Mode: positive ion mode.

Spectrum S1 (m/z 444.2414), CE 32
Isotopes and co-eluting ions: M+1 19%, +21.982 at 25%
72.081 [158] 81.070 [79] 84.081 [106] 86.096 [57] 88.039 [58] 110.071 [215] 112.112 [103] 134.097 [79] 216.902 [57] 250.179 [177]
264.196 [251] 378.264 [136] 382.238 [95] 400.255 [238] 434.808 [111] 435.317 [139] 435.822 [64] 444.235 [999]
Low-mass fragments fit 134.097 C9H12N+, 112.112 C7H14N+, 110.071 C5H8N3+, 86.096 C5H12N+, 84.081 C5H10N+, 81.070 C6H9+, 72.081 C4H10N+. RT = 7.7 min

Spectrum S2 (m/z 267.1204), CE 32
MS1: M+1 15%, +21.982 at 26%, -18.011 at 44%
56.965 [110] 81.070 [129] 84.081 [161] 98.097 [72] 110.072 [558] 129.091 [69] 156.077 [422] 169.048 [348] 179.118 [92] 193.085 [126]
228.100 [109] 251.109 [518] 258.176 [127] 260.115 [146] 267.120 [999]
Low-mass fragments fit 156.077 C6H10N3O2+, 129.091 C7H13O2+, 110.072 C5H8N3+, 98.097 C6H12N+, 84.081 C5H10N+, 81.070 C6H9+. RT = 7.8 min

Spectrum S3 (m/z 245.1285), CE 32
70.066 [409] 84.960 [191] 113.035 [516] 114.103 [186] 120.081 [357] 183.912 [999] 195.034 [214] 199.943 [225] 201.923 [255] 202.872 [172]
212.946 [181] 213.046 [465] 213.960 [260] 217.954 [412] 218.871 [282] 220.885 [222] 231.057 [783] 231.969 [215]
Best ion formula, uncertain: C14H17N2O2+. Much of the strong signal is not assigned to this ion. The spectrum may be mixed. RT = 7.8 min

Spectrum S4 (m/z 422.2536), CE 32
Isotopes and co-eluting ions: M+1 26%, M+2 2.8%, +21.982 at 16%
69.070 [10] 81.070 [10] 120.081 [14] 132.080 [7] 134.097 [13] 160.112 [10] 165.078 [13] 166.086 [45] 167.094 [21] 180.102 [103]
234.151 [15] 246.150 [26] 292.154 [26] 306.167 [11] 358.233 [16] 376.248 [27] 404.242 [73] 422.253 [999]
Best ion formula, uncertain: C23H36NO6+. RT = 7.8 min.
Assigned peaks: 69.070 = C5H9+; 81.070 = C6H9+; 120.081 = C8H10N+; 132.080 = C9H10N+; 134.097 = C9H12N+; 160.112 = C11H14N+; 166.086 = C9H12NO2+; 167.094 = C9H13NO2+•; 180.102 = C10H14NO2+; 246.150 = C15H20NO2+; 292.154 = C16H22NO4+; 376.248 = C22H34NO4+ (CH2O2 lost); 404.242 = C23H34NO5+ (H2O lost); 422.253 = C23H36NO6+ (precursor)

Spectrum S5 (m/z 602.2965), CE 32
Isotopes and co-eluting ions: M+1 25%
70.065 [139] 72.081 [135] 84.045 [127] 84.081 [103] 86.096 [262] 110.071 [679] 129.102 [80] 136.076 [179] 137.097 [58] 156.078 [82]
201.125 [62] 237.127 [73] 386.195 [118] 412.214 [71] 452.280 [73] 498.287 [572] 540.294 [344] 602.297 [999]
Low-mass fragments fit 137.097 C9H13O+, 136.076 C8H10NO+, 129.102 C6H13N2O+, 110.071 C5H8N3+, 86.096 C5H12N+, 84.081 C5H10N+, 84.045 C4H6NO+, 72.081 C4H10N+, 70.065 C4H8N+. RT = 7.8 min

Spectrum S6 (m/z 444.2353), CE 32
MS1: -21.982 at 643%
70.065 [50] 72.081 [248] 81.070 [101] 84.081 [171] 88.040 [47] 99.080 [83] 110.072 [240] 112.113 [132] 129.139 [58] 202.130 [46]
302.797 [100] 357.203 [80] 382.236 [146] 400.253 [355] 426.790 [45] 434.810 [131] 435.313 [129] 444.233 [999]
Low-mass fragments fit 129.139 C7H17N2+, 110.072 C5H8N3+, 99.080 C6H11O+, 84.081 C5H10N+, 81.070 C6H9+, 72.081 C4H10N+, 70.065 C4H8N+. RT = 7.8 min

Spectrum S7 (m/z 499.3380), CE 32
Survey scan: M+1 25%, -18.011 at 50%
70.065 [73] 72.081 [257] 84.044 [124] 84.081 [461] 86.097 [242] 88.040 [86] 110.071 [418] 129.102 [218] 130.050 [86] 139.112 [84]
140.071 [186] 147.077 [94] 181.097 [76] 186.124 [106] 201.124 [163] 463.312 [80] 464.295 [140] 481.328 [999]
Best ion formula, uncertain: C26H47N2O7+. RT = 7.8 min.
Assigned peaks: 70.065 = C4H8N+; 72.081 = C4H10N+; 84.044 = C4H6NO+; 84.081 = C5H10N+; 86.097 = C5H12N+; 88.040 = C3H6NO2+; 129.102 = C6H13N2O+; 130.050 = C5H8NO3+; 139.112 = C9H15O+; 140.071 = C7H10NO2+; 147.077 = C5H11N2O3+; 181.097 = C9H13N2O2+; 201.124 = C9H17N2O3+; 481.328 = C26H45N2O6+ (H2O lost)

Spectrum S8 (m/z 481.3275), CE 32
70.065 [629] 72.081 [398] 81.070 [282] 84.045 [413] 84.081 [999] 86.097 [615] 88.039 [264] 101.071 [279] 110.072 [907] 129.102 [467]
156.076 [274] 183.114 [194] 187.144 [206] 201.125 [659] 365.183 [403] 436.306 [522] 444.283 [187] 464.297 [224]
The ion is C26H45N2O6+. This scan alone may not settle the call. The spectrum may be mixed. RT = 7.8 min.
Assigned peaks: 70.065 = C4H8N+; 72.081 = C4H10N+; 81.070 = C6H9+; 84.045 = C4H6NO+; 84.081 = C5H10N+; 86.097 = C5H12N+; 88.039 = C3H6NO2+; 101.071 = C4H9N2O+; 129.102 = C6H13N2O+; 187.144 = C9H19N2O2+; 365.183 = C19H27NO6+•; 436.306 = C25H42NO5+ (CH3NO lost)

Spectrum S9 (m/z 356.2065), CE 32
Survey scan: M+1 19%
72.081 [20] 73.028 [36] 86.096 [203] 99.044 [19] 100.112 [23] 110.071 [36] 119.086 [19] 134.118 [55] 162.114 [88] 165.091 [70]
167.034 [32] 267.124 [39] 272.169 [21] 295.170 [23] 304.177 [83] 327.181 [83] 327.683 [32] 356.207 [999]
Low-mass fragments fit 110.071 C5H8N3+, 100.112 C6H14N+, 99.044 C5H7O2+, 86.096 C5H12N+, 73.028 C3H5O2+, 72.081 C4H10N+. RT = 7.8 min

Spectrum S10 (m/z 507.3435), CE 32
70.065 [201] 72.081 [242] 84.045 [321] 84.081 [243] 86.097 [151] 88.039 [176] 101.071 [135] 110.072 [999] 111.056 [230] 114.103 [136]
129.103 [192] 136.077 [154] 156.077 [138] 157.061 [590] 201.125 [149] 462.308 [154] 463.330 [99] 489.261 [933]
Low-mass fragments fit 157.061 C6H9N2O3+, 156.077 C6H10N3O2+, 129.103 C6H13N2O+, 114.103 C5H12N3+, 111.056 C5H7N2O+, 110.072 C5H8N3+, 101.071 C4H9N2O+, 88.039 C3H6NO2+, 86.097 C5H12N+, 84.081 C5H10N+, 84.045 C4H6NO+, 72.081 C4H10N+, 70.065 C4H8N+. The spectrum may be mixed. RT = 7.8 min

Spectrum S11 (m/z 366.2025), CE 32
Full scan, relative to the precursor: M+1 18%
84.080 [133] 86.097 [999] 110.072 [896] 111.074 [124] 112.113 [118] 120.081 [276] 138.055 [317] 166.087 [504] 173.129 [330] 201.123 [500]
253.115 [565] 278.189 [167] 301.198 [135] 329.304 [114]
[M+H]+ of C18H27N3O5; a weak lead is Leu-Ser-Phe, CC(C)CC(N)C(=O)NC(CO)C(=O)NC(Cc1ccccc1)C(=O)O or something close to it. RT = 7.8 min.
Assigned peaks: 84.080 = C5H10N+; 86.097 = C5H12N+; 110.072 = C5H8N3+; 112.113 = C7H14N+; 120.081 = C8H10N+; 138.055 = C7H8NO2+; 166.087 = C9H12NO2+; 173.129 = C8H17N2O2+; 201.123 = C9H17N2O3+; 278.189 = C17H26O3+•
Chance of each structure for C18H27N3O5 [M+H]+: Leu-Ser-Phe, CC(C)CC(N)C(=O)NC(CO)C(=O)NC(Cc1ccccc1)C(=O)O, p=32%; Ile-Ser-Phe, CCC(C)C(N)C(=O)NC(CO)C(=O)NC(Cc1ccccc1)C(=O)O, p=10%; none of these, p=58%

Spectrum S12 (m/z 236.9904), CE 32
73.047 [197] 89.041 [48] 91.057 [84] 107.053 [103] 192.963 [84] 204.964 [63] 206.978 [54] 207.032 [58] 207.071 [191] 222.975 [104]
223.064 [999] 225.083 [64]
Reads as siloxane background ion. The spectrum may be mixed. RT = 7.8 min

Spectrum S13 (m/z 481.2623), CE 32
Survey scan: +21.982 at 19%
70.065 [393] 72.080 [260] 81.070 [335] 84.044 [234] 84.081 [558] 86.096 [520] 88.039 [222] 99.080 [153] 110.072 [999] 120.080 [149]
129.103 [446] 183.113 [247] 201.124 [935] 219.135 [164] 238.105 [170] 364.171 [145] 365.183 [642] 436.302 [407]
Low-mass fragments fit 129.103 C6H13N2O+, 110.072 C5H8N3+, 99.080 C6H11O+, 86.096 C5H12N+, 84.081 C5H10N+, 84.044 C4H6NO+, 81.070 C6H9+, 72.080 C4H10N+, 70.065 C4H8N+. RT = 7.8 min

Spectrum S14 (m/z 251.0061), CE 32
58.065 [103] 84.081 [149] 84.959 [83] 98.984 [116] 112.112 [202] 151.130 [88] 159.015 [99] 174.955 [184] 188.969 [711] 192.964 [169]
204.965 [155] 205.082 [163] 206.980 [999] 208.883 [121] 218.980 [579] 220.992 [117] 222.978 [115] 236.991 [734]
Reads as inorganic or metal-containing ion. The spectrum may be mixed. RT = 7.9 min

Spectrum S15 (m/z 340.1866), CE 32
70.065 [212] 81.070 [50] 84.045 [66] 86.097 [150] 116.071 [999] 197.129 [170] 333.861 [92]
[M+H]+ of C16H25N3O5; a weak lead is CCC(C)C(NC(=O)C1CCC(=O)N1)C(=O)N1CCCC1C(=O)O or something close to it. The spectrum may be mixed. RT = 7.9 min.
Assigned peaks: 70.065 = C4H8N+; 81.070 = C6H9+; 84.045 = C4H6NO+; 86.097 = C5H12N+; 116.071 = C5H10NO2+; 197.129 = C10H17N2O2+
Chance of each structure for C16H25N3O5 [M+H]+: CCC(C)C(NC(=O)C1CCC(=O)N1)C(=O)N1CCCC1C(=O)O, p=58%; CC(C)CC(NC(=O)C1CCC(=O)N1)C(=O)N1CCCC1C(=O)O, p=11%; none of these, p=31%

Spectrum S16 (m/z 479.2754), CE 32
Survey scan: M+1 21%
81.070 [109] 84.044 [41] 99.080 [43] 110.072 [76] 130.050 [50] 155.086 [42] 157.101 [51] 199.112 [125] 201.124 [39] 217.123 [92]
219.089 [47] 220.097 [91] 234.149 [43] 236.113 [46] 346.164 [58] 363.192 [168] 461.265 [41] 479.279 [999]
Neutral losses: H2O to 461.265. Formula candidates: C25H39N2O7+ (86% of fragment height). If right, neutral C25H38N2O7, [M+H]+. If C25H39N2O7+: assigned ions: 461.265 C25H37N2O6+, 363.192 C19H27N2O5+, 346.164 C19H24NO5+, 236.113 C9H18NO6+, 234.149 C14H20NO2+, 220.097 C12H14NO3+, 217.123 C14H17O2+, 201.124 C9H17N2O3+, 199.112 C14H15O+, 157.101 C12H13+, 155.086 C12H11+, 130.050 C5H8NO3+, 99.080 C6H11O+, 84.044 C4H6NO+, 81.070 C6H9+. RT = 7.9 min

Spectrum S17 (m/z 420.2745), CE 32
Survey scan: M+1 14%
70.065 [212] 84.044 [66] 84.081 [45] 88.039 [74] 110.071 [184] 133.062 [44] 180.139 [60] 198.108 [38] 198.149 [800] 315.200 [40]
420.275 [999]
Best ion formula, uncertain: C24H38NO5+. RT = 7.9 min.
Assigned peaks: 70.065 = C4H8N+; 84.044 = C4H6NO+; 84.081 = C5H10N+; 88.039 = C3H6NO2+; 180.139 = C11H18NO+; 198.149 = C11H20NO2+; 420.275 = C24H38NO5+ (precursor)

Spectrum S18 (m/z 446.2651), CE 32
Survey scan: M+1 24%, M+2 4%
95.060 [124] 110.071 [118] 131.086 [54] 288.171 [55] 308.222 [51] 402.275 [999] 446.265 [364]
Best ion formula, uncertain: C24H36N3O5+. RT = 7.9 min.
Assigned peaks: 95.060 = C5H7N2+; 110.071 = C5H8N3+; 131.086 = C10H11+; 288.171 = C16H22N3O2+; 308.222 = C18H30NO3+; 402.275 = C23H36N3O3+ (CO2 lost); 446.265 = C24H36N3O5+ (precursor)

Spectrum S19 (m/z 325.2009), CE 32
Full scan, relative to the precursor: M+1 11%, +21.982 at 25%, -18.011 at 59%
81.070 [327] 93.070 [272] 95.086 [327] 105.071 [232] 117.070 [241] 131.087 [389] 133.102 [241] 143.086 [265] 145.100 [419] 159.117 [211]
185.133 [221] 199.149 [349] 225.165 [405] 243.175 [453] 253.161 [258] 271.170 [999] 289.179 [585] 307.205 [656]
Neutral losses: 2 H2O to 289.179, 3 H2O to 271.170. Low-mass fragments fit 159.117 C12H15+, 133.102 C10H13+, 117.070 C9H9+, 95.086 C7H11+, 93.070 C7H9+, 81.070 C6H9+. RT = 7.9 min

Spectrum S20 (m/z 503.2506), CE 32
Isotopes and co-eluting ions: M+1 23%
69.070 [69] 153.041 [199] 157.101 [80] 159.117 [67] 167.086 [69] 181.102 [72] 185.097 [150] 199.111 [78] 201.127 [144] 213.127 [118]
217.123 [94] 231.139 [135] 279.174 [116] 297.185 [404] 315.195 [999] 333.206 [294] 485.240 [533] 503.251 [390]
Neutral losses: H2O to 485.240. Formula candidates: C25H35N4O7+ (100% of fragment height). If right, neutral C25H34N4O7, [M+H]+. If C25H35N4O7+: assigned ions: 485.240 C25H33N4O6+, 333.206 C20H29O4+, 315.195 C20H27O3+, 297.185 C20H25O2+, 279.174 C20H23O+, 231.139 C15H19O2+, 217.123 C14H17O2+, 213.127 C15H17O+, 201.127 C14H17O+, 199.111 C14H15O+, 185.097 C13H13O+, 181.102 C14H13+, 167.086 C13H11+, 159.117 C12H15+, 157.101 C12H13+, 153.041 C5H5N4O2+, 69.070 C5H9+. RT = 7.9 min

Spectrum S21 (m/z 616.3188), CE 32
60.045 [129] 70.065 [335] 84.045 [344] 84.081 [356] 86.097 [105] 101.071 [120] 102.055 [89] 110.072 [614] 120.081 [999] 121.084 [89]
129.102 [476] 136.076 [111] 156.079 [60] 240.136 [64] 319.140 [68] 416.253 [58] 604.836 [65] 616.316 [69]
Low-mass fragments fit 136.076 C8H10NO+, 129.102 C6H13N2O+, 120.081 C8H10N+, 110.072 C5H8N3+, 102.055 C4H8NO2+, 101.071 C4H9N2O+, 86.097 C5H12N+, 84.081 C5H10N+, 84.045 C4H6NO+, 70.065 C4H8N+, 60.045 C2H6NO+. The spectrum may be mixed. RT = 7.9 min

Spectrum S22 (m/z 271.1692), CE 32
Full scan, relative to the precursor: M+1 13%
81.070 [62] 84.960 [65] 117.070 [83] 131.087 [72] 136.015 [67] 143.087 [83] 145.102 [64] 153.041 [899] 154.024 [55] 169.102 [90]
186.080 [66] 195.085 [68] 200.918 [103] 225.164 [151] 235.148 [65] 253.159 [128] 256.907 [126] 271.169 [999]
Best ion formula, uncertain: C18H23O2+. RT = 7.9 min

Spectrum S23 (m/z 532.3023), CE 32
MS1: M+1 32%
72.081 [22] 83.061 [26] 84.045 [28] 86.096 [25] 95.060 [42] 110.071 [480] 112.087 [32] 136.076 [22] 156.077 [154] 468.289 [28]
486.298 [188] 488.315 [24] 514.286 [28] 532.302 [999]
Neutral losses: CH2O2 to 486.298. Formula candidates: C28H42N3O7+ (81% of fragment height). If right, neutral C28H41N3O7, [M+H]+. If C28H42N3O7+: fragments: 486.298 C27H40N3O5+, 156.077 C6H10N3O2+, 136.076 C8H10NO+, 112.087 C5H10N3+, 110.071 C5H8N3+, 95.060 C5H7N2+, 86.096 C5H12N+, 84.045 C4H6NO+, 83.061 C4H7N2+, 72.081 C4H10N+. RT = 7.9 min

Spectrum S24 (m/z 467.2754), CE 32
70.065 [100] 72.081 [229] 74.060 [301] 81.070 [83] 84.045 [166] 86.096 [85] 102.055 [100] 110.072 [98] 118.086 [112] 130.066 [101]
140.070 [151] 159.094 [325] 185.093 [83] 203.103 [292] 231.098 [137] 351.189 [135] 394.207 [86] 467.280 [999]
Low-mass fragments fit 118.086 C5H12NO2+, 110.072 C5H8N3+, 102.055 C4H8NO2+, 86.096 C5H12N+, 84.045 C4H6NO+, 81.070 C6H9+, 74.060 C3H8NO+, 72.081 C4H10N+, 70.065 C4H8N+. The spectrum may be mixed. RT = 7.9 min

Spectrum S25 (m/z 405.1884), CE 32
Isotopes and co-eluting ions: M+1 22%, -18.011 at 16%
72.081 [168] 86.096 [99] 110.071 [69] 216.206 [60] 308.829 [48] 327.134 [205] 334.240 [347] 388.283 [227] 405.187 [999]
Low-mass fragments fit 110.071 C5H8N3+, 86.096 C5H12N+, 72.081 C4H10N+. RT = 7.9 min

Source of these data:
Organism or sample type: Homo sapiens
Instrument: Thermo Q Exactive HF-X Orbitrap
Birth outcome: Live birth
Material: seminal plasma
Clinical group: low semen quality
Sample metadata: chromatography: Reversed phase; Acquity UPLC HSS T3 C18 (100 x 2.1mm, 1.8um); seminal quality: LSQ
Dataset: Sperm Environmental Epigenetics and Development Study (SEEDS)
